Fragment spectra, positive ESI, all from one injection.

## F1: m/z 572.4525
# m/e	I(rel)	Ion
123.0805	1.000	C8H11O+
243.1227	0.631	C12H19O5+
369.3366	0.600	C23H45O3+
537.4150	0.553	C32H57O6+ (loss of H2O + NH3)
81.0701	0.542	C6H9+
95.0857	0.515	C7H11+
187.0969	0.329	C9H15O4+
207.1017	0.317	C12H15O3+
71.0860	0.290	C5H11+
57.0705	0.287	C4H9+
151.0756	0.273	C9H11O2+
141.0911	0.266	C8H13O2+
99.0441	0.254	C5H7O2+
538.4177	0.250
95.0490	0.239	C6H7O+
225.1127	0.238	C12H17O4+
169.0860	0.208	C9H13O3+
85.1015	0.183	C6H13+
109.1012	0.166	C8H13+
105.0700	0.163	C8H9+
79.0545	0.161	C6H7+
179.1066	0.145	C11H15O2+
119.0854	0.135	C9H11+
69.0702	0.124	C5H9+
165.0914	0.119	C10H13O2+
155.0706	0.116	C8H11O3+
97.0649	0.114	C6H9O+
83.0857	0.113	C6H11+
-> Tentative composition C32H62NO7+. A better scan would help confirm this. RT = 350 s

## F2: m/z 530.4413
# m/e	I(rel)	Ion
193.1225	1.000	C12H17O2+
149.0962	0.259	C10H13O+
81.0700	0.215	C6H9+
175.1119	0.208	C12H15O+
85.0650	0.175	C5H9O+
95.0855	0.170	C7H11+
147.1172	0.153	C11H15+
119.0855	0.104	C9H11+
95.0492	0.099	C6H7O+
113.0596	0.095	C6H9O2+
109.1014	0.085	C8H13+
67.0547	0.077	C5H7+
194.1248	0.073
57.0704	0.071	C4H9+
85.1014	0.067	C6H13+
111.0810	0.066	C7H11O+
151.1117	0.063	C10H15O+
211.1337	0.057	C12H19O3+
109.0652	0.051	C7H9O+
123.0809	0.050	C8H11O+
97.1011	0.048	C7H13+
101.0591	0.041	C5H9O2+
-> C30H60NO6+; most likely C30H56O6 as [M+NH4]+. No structure assigned. RT = 351 s

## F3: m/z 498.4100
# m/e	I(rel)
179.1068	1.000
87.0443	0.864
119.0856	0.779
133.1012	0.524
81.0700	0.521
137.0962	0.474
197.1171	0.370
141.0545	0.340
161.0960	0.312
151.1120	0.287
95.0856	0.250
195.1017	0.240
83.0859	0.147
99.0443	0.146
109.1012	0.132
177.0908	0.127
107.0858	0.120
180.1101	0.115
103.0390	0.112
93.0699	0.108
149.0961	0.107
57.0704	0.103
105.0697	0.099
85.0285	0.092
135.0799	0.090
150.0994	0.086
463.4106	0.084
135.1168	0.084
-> Fragments with one fitting formula: 135.1168 C10H15+, 133.1012 C10H13+, 119.0856 C9H11+, 109.1012 C8H13+, 107.0858 C8H11+, 105.0697 C8H9+, 103.0390 C4H7O3+, 95.0856 C7H11+, 93.0699 C7H9+, 87.0443 C4H7O2+, 85.0285 C4H5O2+, 83.0859 C6H11+, 81.0700 C6H9+, 57.0704 C4H9+. RT = 350 s

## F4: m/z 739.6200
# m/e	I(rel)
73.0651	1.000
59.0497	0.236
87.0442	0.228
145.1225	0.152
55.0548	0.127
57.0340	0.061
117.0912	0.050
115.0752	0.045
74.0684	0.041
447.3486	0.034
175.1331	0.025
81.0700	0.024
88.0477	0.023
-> Candidate ion formulas, none certain: C43H83N2O7+ (score 0.26, explains 85%). Fragments with one fitting formula: 87.0442 C4H7O2+, 59.0497 C3H7O+, 57.0340 C3H5O+, 55.0548 C4H7+. RT = 351 s

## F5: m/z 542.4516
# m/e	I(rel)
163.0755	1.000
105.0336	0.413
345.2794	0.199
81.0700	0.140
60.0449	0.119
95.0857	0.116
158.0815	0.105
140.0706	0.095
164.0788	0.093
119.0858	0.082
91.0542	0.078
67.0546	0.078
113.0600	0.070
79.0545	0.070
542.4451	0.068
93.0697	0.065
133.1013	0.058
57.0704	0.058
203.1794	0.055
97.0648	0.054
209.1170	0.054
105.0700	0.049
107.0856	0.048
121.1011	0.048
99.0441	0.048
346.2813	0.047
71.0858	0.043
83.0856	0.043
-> Fragments with one fitting formula: 133.1013 C10H13+, 119.0858 C9H11+, 95.0857 C7H11+, 93.0697 C7H9+, 91.0542 C7H7+, 81.0700 C6H9+, 79.0545 C6H7+, 67.0546 C5H7+, 60.0449 C2H6NO+, 57.0704 C4H9+. RT = 348 s

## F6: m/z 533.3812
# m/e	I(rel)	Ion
533.3806	1.000	C30H54NaO6+ (precursor)
57.0705	0.135	C4H9+
71.0860	0.114	C5H11+
59.0497	0.098	C3H7O+
375.2102	0.087
89.0599	0.053
85.1016	0.052	C6H13+
211.1692	0.046	C13H23O2+
431.2709	0.046
113.0597	0.040	C6H9O2+
133.0856	0.036
319.1473	0.035
185.1544	0.035	C11H21O2+
81.0702	0.033	C6H9+
97.1016	0.032	C7H13+
438.8834	0.032
487.3307	0.030
87.0442	0.030	C4H7O2+
73.0652	0.028	C4H9O+
193.9096	0.027
83.0859	0.026	C6H11+
282.7787	0.023
63.9905	0.023
65.0794	0.021
-> C30H54NaO6+; most likely C30H54O6 as [M+Na]+. No structure assigned. This ion alone may not settle the call. RT = 347 s

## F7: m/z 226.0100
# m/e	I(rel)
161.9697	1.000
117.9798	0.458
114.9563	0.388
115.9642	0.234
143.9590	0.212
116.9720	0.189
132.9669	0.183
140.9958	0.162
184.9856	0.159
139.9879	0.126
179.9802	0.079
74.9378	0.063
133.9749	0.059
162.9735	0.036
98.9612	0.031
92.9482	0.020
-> Likely inorganic or metal-containing ion. RT = 352 s

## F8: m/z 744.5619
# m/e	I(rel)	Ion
59.0497	1.000	C3H7O+
87.0441	0.172	C4H7O2+
117.0910	0.168	C6H13O2+
227.1284	0.155	C12H19O4+
81.0700	0.141	C6H9+
109.1012	0.139	C8H13+
125.0961	0.132	C8H13O+
184.0731	0.130	C9H12O4+•
115.0755	0.125	C6H11O2+
109.0649	0.123	C7H9O+
57.0340	0.107	C3H5O+
97.0646	0.106	C6H9O+
123.0805	0.097	C8H11O+
97.1014	0.086	C7H13+
99.0436	0.084	C5H7O2+
189.1109	0.084
586.8581	0.083
93.0696	0.082	C7H9+
175.1330	0.079	C9H19O3+
233.1767	0.079
505.4142	0.076
107.0854	0.072	C8H11+
89.0599	0.068
67.0548	0.066	C5H7+
99.0805	0.064	C6H11O+
-> Tentative composition C41H78NO10+. RT = 346 s

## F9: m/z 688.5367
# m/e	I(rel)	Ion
189.1124	1.000	C9H17O4+
97.1013	0.972	C7H13+
125.0963	0.966	C8H13O+
341.3056	0.588	C21H41O3+
369.2292	0.489	C20H33O6+
95.0855	0.472	C7H11+
57.0704	0.404	C4H9+
81.0701	0.400	C6H9+
71.0859	0.368	C5H11+
227.1284	0.366	C12H19O4+
107.0856	0.344	C8H11+
83.0856	0.341	C6H11+
109.1015	0.312	C8H13+
171.1012	0.303	C9H15O3+
67.0546	0.277	C5H7+
653.4985	0.254	C38H69O8+ (loss of H2O + NH3)
387.2397	0.245	C20H35O7+
89.0599	0.241
85.1014	0.240	C6H13+
55.0548	0.228	C4H7+
153.0912	0.150	C9H13O2+
59.0497	0.109	C3H7O+
654.5023	0.109
79.0543	0.109	C6H7+
143.1072	0.104	C8H15O2+
135.0800	0.100	C9H11O+
370.2326	0.091
69.0702	0.088	C5H9+
-> Tentative composition C38H74NO9+. RT = 352 s

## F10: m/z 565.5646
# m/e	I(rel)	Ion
282.2784	1.000	C18H36NO+
310.3088	0.816	C20H40NO+
309.3259	0.314	C20H41N2+
281.2953	0.310	C18H37N2+
299.3068	0.192	C18H39N2O+
327.3370	0.185	C20H43N2O+
311.3134	0.149
283.2816	0.132
71.0860	0.111	C5H11+
171.1380	0.107	C10H19O2+
565.5659	0.103	C36H73N2O2+ (precursor)
57.0705	0.103	C4H9+
95.0854	0.064	C7H11+
109.1016	0.048	C8H13+
59.0496	0.043	C3H7O+
93.0696	0.038
85.1014	0.035
109.0649	0.033
320.1500	0.030
81.0703	0.028
107.0305	0.026
99.9527	0.025
68.9611	0.023
-> [M+H]+ of C36H72N2O2; probably N-[2-(hexadecanoylamino)ethyl]octadecanamide, CCCCCCCCCCCCCCCCCC(=O)NCCNC(=O)CCCCCCCCCCCCCCC or a near isomer. Class: Fatty Acyls. RT = 349 s.
Ranked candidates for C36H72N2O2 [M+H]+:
N-[2-(hexadecanoylamino)ethyl]octadecanamide, CCCCCCCCCCCCCCCCCC(=O)NCCNC(=O)CCCCCCCCCCCCCCC, p=72%
none of these, p=28%

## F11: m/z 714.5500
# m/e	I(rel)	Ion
262.2527	1.000	C18H32N+
263.2564	0.156
101.0598	0.131	C5H9O2+
516.4789	0.107	C34H62NO2+
280.2628	0.074	C18H34NO+
250.2532	0.068	C17H32N+
121.1015	0.065	C9H13+
59.0497	0.060	C3H7O+
95.0856	0.059	C7H11+
534.4860	0.058	C34H64NO3+
93.0699	0.055	C7H9+
81.0702	0.054	C6H9+
94.0652	0.047	C6H8N+
272.2583	0.047	C16H34NO2+
67.0546	0.045	C5H7+
119.0856	0.044	C9H11+
135.1169	0.043	C10H15+
87.0441	0.041	C4H7O2+
109.1013	0.039
245.2261	0.037
133.1013	0.036
83.0857	0.034
79.0545	0.033
517.4789	0.033
69.0702	0.030
107.0854	0.029
233.2262	0.029
57.0704	0.026
-> A weak lead: HexCer 34:2;O3, C40H75NO9, [M+H]+. RT = 350 s

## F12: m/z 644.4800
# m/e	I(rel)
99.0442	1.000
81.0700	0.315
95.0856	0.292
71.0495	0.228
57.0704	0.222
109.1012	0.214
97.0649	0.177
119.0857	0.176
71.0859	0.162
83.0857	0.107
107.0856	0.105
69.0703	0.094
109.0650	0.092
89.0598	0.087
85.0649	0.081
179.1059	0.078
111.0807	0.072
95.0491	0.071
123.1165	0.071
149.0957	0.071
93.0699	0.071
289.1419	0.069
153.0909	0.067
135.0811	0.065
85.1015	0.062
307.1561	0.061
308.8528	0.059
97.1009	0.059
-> Candidate ion formulas, none certain: C39H67NO4P+ (score 0.13, explains 100%). Fragments with one fitting formula: 135.0811 C9H11O+, 123.1165 C9H15+, 119.0857 C9H11+, 109.1012 C8H13+, 107.0856 C8H11+, 97.1009 C7H13+, 95.0856 C7H11+, 93.0699 C7H9+, 89.0598 C4H9O2+, 85.1015 C6H13+, 83.0857 C6H11+, 81.0700 C6H9+, 71.0859 C5H11+, 71.0495 C4H7O+, 69.0703 C5H9+, 57.0704 C4H9+. RT = 345 s

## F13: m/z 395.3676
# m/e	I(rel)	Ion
395.3677	1.000	C29H47+ (precursor)
81.0701	0.741	C6H9+
145.1013	0.684	C11H13+
159.1171	0.643	C12H15+
133.1013	0.546	C10H13+
95.0857	0.428	C7H11+
147.1170	0.408	C11H15+
57.0704	0.322	C4H9+
71.0859	0.302	C5H11+
85.1013	0.283	C6H13+
69.0703	0.252	C5H9+
107.0856	0.251	C8H11+
109.1013	0.249	C8H13+
105.0701	0.231	C8H9+
83.0857	0.230	C6H11+
173.1326	0.219	C13H17+
97.1013	0.201	C7H13+
93.0700	0.183	C7H9+
131.0857	0.167	C10H11+
111.1170	0.160	C8H15+
67.0546	0.152	C5H7+
157.1015	0.147	C12H13+
161.1327	0.141	C12H17+
119.0857	0.135	C9H11+
121.1013	0.130	C9H13+
199.1481	0.129	C15H19+
123.1166	0.125	C9H15+
149.1326	0.115	C11H17+
-> C29H47+; most likely C29H50O2 as [M+H-2H2O]+. No structure assigned. Class: Steroids and steroid derivatives. RT = 347 s

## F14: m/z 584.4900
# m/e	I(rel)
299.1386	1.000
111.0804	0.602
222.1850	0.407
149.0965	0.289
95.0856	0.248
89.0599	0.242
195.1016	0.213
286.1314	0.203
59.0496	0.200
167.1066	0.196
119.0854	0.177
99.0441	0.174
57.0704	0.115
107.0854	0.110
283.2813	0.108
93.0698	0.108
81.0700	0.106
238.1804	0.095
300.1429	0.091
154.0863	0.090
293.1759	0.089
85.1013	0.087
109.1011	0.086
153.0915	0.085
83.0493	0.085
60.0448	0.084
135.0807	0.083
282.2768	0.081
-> Fragments with one fitting formula: 149.0965 C10H13O+, 119.0854 C9H11+, 109.1011 C8H13+, 107.0854 C8H11+, 95.0856 C7H11+, 93.0698 C7H9+, 89.0599 C4H9O2+, 85.1013 C6H13+, 81.0700 C6H9+, 60.0448 C2H6NO+, 59.0496 C3H7O+, 57.0704 C4H9+. RT = 350 s

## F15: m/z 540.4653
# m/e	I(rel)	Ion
138.0914	1.000
60.0449	0.962
540.4625	0.933	C32H62NO5+ (precursor)
156.1020	0.611	C8H14NO2+
522.4523	0.274	C32H60NO4+ (loss of H2O)
174.1127	0.210	C8H16NO3+
95.0492	0.188	C6H7O+
126.0913	0.175
93.0699	0.163	C7H9+
139.0755	0.157	C8H11O2+
121.0651	0.148	C8H9O+
95.0856	0.148	C7H11+
110.0965	0.120
83.0856	0.118	C6H11+
71.0859	0.115	C5H11+
81.0699	0.109	C6H9+
94.0651	0.109
57.0704	0.108	C4H9+
120.0809	0.103
97.1013	0.091	C7H13+
82.0652	0.090
523.4555	0.088
111.0806	0.086	C7H11O+
67.0546	0.078	C5H7+
69.0702	0.067	C5H9+
85.1014	0.063	C6H13+
79.0545	0.062	C6H7+
89.0598	0.061
-> Tentative composition C32H62NO5+. This ion alone may not settle the call. RT = 352 s

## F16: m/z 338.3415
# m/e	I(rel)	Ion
338.3418	1.000	C22H44NO+ (precursor)
83.0858	0.626	C6H11+
97.1014	0.592	C7H13+
69.0703	0.565	C5H9+
95.0857	0.433	C7H11+
57.0704	0.386	C4H9+
81.0701	0.362	C6H9+
321.3148	0.361	C22H41O+ (loss of NH3)
71.0859	0.344	C5H11+
111.1170	0.313	C8H15+
109.1014	0.289	C8H13+
135.1169	0.284	C10H15+
303.3047	0.273	C22H39+ (loss of H2O + NH3)
121.1012	0.216	C9H13+
149.1325	0.184	C11H17+
107.0856	0.182	C8H11+
67.0546	0.176	C5H7+
114.0915	0.175	C6H12NO+
55.0547	0.175	C4H7+
85.1014	0.174	C6H13+
111.0807	0.171	C7H11O+
100.0758	0.171	C5H10NO+
123.1171	0.146	C9H15+
97.0648	0.134	C6H9O+
163.1481	0.130	C12H19+
93.0699	0.110	C7H9+
86.0602	0.101	C4H8NO+
128.1071	0.101	C7H14NO+
-> C22H44NO+; most likely C22H43NO as [M+H]+. No structure assigned. Class: Fatty Acyls. RT = 345 s

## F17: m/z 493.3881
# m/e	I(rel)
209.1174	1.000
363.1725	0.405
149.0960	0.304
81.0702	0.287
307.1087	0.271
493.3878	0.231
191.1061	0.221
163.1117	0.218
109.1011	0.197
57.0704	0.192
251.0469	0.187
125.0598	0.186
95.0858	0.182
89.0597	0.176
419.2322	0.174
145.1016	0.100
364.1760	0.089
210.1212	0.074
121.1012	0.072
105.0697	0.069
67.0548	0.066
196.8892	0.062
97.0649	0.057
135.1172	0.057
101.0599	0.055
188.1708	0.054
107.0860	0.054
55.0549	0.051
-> Fragments with one fitting formula: 145.1016 C11H13+, 135.1172 C10H15+, 121.1012 C9H13+, 109.1011 C8H13+, 107.0860 C8H11+, 105.0697 C8H9+, 95.0858 C7H11+, 89.0597 C4H9O2+, 81.0702 C6H9+, 67.0548 C5H7+, 57.0704 C4H9+, 55.0549 C4H7+. RT = 347 s

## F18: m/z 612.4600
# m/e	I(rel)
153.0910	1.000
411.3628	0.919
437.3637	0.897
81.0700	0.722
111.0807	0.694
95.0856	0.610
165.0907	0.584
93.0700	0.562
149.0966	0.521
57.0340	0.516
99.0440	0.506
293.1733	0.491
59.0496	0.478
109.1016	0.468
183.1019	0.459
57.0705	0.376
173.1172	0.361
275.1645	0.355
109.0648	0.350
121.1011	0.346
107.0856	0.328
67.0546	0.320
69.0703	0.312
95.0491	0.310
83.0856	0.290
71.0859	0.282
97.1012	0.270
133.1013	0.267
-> Candidate ion formulas, none certain: C38H62NO5+ (score 0.27, explains 100%). Fragments with one fitting formula: 149.0966 C10H13O+, 133.1013 C10H13+, 121.1011 C9H13+, 109.1016 C8H13+, 107.0856 C8H11+, 97.1012 C7H13+, 95.0856 C7H11+, 93.0700 C7H9+, 83.0856 C6H11+, 81.0700 C6H9+, 71.0859 C5H11+, 69.0703 C5H9+, 67.0546 C5H7+, 59.0496 C3H7O+, 57.0705 C4H9+, 57.0340 C3H5O+. RT = 349 s

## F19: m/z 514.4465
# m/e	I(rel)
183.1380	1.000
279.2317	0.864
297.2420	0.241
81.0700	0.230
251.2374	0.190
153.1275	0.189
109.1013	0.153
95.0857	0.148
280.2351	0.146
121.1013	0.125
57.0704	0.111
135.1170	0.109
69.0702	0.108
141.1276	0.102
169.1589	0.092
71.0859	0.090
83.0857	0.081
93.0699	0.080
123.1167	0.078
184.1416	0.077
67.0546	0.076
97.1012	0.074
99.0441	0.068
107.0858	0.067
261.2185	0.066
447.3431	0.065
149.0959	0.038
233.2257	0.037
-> Candidate ion formulas, none certain: C30H60NO5+ (score 0.74, explains 92%). Under C30H60NO5+: assigned ions: 297.2420 C18H33O3+, 279.2317 C18H31O2+, 251.2374 C17H31O+, 183.1380 C11H19O2+, 169.1589 C11H21O+, 153.1275 C10H17O+, 141.1276 C9H17O+, 135.1170 C10H15+, 123.1167 C9H15+, 121.1013 C9H13+, 109.1013 C8H13+, 107.0858 C8H11+, 99.0441 C5H7O2+, 97.1012 C7H13+, 95.0857 C7H11+, 93.0699 C7H9+, 83.0857 C6H11+, 81.0700 C6H9+, 71.0859 C5H11+, 69.0702 C5H9+, 67.0546 C5H7+, 57.0704 C4H9+. RT = 350 s

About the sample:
Species: Homo sapiens
Instrument: Q Exactive
Study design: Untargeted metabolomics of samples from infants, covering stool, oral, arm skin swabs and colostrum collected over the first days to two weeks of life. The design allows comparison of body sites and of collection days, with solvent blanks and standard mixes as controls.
This injection: material: feces; method: C18 reverse phase, positive ESI, Q Exactive; extract: ethanol-water (9:1); time: day 5
Tags: SEED, untargeted metabolomics, fecal
